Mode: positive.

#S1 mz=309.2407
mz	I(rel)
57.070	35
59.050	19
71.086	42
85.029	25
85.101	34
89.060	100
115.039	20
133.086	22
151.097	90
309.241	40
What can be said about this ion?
Tentative composition C19H33O3+. The call may need more than this one scan. Estimated probability 0.64. RT = 309 s.
Peaks:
  309.241 precursor
  115.039 C5H7O3+
  85.101 C6H13+
  85.029 C4H5O2+
  71.086 C5H11+
  59.050 C3H7O+
  57.070 C4H9+

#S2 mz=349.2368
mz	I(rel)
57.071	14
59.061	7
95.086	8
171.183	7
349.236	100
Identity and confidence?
Tentative composition C21H33O4+. Estimated probability 0.71. RT = 309 s.
Peaks:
  349.236 precursor
  95.086 C7H11+
  57.071 C4H9+
Chance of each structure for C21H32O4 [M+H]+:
  [2-(3-methylbutanoyloxy)phenyl] decanoate, CCCCCCCCCC(=O)Oc1ccccc1OC(=O)CC(C)C (10%)
  other (90%)

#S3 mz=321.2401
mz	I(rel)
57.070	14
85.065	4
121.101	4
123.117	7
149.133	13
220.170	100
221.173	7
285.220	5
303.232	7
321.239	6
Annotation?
Ion formula C18H34NaO3+; adduct and structure open. Another ion of the same compound would help confirm this. Much of the strong signal is not assigned to this ion. RT = 308 s

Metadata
Species: Philinopsis speciosa
Mass spectrometer: Q Exactive
Preparation in this study: C18 reversed-phase UHPLC, Thermo Q Exactive, positive mode LC-MS/MS.
Method: C18 RP UHPLC, positive LC-MS/MS, Q Exactive
Dataset: Kulomo-related molecule 94NPD1
Accession: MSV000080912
